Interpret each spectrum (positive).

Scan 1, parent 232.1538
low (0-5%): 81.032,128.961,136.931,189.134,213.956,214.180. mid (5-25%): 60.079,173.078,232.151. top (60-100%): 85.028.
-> Composition C11H22NO4+; not identified further. A better scan would help confirm this. (p = 0.90). RT 4.1 min.
Fragment ions: 232.151 C11H22NO4+ (precursor); 85.028 C4H5O2+ (loss of C7H17NO2)

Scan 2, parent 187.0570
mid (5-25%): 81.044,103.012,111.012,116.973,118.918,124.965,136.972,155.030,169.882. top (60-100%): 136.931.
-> Neutral losses: CH4O to 155.030. No confident formula. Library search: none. RT 3.9 min.

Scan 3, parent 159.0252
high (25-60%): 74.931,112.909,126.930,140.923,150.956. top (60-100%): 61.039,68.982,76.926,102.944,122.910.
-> Likely inorganic or metal-containing ion. (p = 0.65). RT 3.1 min.

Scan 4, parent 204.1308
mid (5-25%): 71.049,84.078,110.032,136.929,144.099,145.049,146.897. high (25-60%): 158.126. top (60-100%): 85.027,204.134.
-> Neutral losses: CH2O2 to 158.126. No confident formula. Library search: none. RT 2.6 min.

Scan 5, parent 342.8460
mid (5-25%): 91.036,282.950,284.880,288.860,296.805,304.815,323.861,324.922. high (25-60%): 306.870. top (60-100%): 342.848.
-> Likely inorganic or metal-containing ion. (p = 0.65). RT 1.9 min.

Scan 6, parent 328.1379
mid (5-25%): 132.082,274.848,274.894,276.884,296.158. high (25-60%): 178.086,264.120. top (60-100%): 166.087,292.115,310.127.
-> Ion C15H22NO7+, likely [M+H]+ of C15H21NO7; structure open. RT 4.4 min.

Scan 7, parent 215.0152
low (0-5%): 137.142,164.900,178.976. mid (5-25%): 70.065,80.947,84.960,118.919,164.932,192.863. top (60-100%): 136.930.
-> Likely inorganic or metal-containing ion. (p = 0.65). RT 3.0 min.

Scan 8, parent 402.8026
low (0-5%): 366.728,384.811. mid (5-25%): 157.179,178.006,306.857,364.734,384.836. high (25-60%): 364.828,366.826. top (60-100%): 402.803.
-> Likely inorganic or metal-containing ion. (p = 0.65). RT 1.5 min.

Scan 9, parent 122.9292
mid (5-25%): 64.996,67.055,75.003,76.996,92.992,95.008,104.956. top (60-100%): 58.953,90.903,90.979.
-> Likely inorganic or metal-containing ion. (p = 0.80). RT 3.6 min.

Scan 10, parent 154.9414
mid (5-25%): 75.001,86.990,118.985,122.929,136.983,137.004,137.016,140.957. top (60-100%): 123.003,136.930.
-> Likely inorganic or metal-containing ion. A better scan would help confirm this. (p = 0.78). RT 2.7 min.

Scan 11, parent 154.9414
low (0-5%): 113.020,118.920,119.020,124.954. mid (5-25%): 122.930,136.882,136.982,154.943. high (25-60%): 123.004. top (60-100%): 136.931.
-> Likely inorganic or metal-containing ion. (p = 0.80). RT 2.2 min.

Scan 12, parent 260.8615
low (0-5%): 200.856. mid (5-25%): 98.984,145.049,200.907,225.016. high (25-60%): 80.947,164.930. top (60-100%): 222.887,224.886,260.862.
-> Likely inorganic or metal-containing ion. (p = 0.80). RT 1.4 min.

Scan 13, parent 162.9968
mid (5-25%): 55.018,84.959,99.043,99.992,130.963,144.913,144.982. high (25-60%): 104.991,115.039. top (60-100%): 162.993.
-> No confident formula. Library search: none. RT 1.6 min.

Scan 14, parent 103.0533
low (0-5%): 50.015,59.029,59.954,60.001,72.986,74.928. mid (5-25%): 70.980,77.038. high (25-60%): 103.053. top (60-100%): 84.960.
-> Composition C8H7+; not identified further. Possibly formed in the source. Much of the strong signal is not assigned to this ion. RT 4.2 min.

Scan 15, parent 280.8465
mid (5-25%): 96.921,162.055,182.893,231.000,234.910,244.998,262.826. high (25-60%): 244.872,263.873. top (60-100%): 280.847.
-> Likely inorganic or metal-containing ion. (p = 0.65). RT 1.7 min.

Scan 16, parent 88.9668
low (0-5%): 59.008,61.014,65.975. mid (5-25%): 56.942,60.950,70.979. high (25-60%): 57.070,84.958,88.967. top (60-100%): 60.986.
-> Likely inorganic or metal-containing ion. (p = 0.80). RT 3.9 min.

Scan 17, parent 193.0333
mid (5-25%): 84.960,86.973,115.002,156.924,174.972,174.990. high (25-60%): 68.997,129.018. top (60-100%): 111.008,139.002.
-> [M+H]+ of C6H8O7, probably Citric acid, O=C(O)CC(O)(CC(=O)O)C(=O)O. Likely class: Carboxylic acids and derivatives. (p = 0.82). RT 2.5 min.
Fragment ions: 129.018 C5H5O4+ (loss of CH2O2 + H2O); 115.002 C4H3O4+ (loss of C2H6O3); 111.008 C5H3O3+ (loss of CH6O4); 68.997 C3HO2+ (loss of C3H8O5)
Possible structures for C6H8O7 [M+H]+ (probability): Citric acid, O=C(O)CC(O)(CC(=O)O)C(=O)O, p=0.82; none of these, p=0.18

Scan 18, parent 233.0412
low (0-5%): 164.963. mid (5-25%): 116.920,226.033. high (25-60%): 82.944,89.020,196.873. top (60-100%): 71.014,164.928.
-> Likely inorganic or metal-containing ion. (p = 0.65). RT 1.7 min.

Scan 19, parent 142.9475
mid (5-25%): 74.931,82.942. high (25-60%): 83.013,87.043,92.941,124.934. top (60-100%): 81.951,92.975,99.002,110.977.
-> Likely inorganic or metal-containing ion. (p = 0.65). RT 2.7 min.

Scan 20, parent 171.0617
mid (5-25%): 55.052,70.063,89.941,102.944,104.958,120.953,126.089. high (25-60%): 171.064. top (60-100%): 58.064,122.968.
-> Likely inorganic or metal-containing ion. A better scan would help confirm this. (p = 0.78). RT 2.9 min.

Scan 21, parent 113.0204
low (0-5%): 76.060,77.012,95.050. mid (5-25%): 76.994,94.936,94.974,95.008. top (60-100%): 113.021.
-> Best ion formula, uncertain: C3H6NaO3+. RT 2.4 min.

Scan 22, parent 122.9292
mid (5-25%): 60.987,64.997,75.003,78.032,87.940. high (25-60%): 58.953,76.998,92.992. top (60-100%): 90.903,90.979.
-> Likely inorganic or metal-containing ion. (p = 0.80). RT 3.0 min.

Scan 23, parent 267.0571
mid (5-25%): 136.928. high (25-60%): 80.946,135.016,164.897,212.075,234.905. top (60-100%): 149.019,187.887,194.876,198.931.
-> Likely inorganic or metal-containing ion. (p = 0.65). RT 2.8 min.

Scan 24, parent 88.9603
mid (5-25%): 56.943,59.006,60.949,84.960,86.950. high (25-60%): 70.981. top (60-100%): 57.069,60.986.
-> Likely inorganic or metal-containing ion. (p = 0.80). RT 3.7 min.

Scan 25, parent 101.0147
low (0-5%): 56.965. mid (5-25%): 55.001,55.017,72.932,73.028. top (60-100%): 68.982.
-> Likely inorganic or metal-containing ion. (p = 0.80). RT 2.8 min.

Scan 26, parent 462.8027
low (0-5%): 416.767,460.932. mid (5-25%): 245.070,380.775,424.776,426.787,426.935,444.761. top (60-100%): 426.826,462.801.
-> Likely inorganic or metal-containing ion. (p = 0.80). RT 1.5 min.

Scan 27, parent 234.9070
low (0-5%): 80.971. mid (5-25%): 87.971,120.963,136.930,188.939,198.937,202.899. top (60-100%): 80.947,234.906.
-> Likely inorganic or metal-containing ion. (p = 0.65). RT 2.1 min.

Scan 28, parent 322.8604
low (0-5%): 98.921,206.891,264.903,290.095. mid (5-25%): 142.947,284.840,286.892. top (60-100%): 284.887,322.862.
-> Likely inorganic or metal-containing ion. (p = 0.80). RT 1.5 min.

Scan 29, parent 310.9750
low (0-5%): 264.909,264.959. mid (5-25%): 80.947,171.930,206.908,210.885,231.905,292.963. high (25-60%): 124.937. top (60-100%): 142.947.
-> Likely inorganic or metal-containing ion. (p = 0.65). RT 2.4 min.

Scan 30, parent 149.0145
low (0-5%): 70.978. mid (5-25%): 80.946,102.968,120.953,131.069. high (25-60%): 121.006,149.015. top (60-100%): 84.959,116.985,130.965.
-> Likely inorganic or metal-containing ion. (p = 0.80). RT 2.9 min.

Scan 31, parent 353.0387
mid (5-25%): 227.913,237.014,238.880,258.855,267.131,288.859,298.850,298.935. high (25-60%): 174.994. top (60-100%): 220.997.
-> Likely inorganic or metal-containing ion. (p = 0.65). RT 3.6 min.

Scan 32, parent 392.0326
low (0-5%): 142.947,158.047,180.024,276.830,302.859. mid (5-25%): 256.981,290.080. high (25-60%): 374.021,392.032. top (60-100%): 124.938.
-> Neutral losses: H2O to 374.021. No confident formula. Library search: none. RT 2.1 min.

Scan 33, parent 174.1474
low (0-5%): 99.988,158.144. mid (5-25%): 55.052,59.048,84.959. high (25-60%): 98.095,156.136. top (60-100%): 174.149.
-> Best ion formula, uncertain: C9H20NO2+. A better scan would help confirm this. (p = 0.78). RT 1.8 min.
Fragment ions: 174.149 C9H20NO2+ (precursor); 98.095 C6H12N+ (loss of C3H8O2); 59.048 C3H7O+ (loss of C6H13NO)
Possible structures for C9H21NO3 [M+H-H2O]+ (probability): Triisopropanolamine, CC(O)CN(CC(C)O)CC(C)O, p=0.30; none of these, p=0.70

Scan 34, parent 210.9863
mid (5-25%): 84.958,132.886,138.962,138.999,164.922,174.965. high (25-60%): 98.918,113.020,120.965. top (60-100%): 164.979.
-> Likely inorganic or metal-containing ion. (p = 0.65). RT 2.0 min.

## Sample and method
Species: Mus musculus
MS platform: 6545 Q-TOF LC/MS
Material: bronchoalveolar lavage fluid
Treatment: ARDS, engineered EVs (IL10)
Extract: chloroform-methanol-water (1:3:1)
Health: ARDS
Latitude and longitude as deposited: 40.00 N, 83.02 W
Project: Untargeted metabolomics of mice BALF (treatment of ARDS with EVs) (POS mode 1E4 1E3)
Keywords: BALF, Mouse, ARDS, lung inflammation, Extracellular vesicles
MassIVE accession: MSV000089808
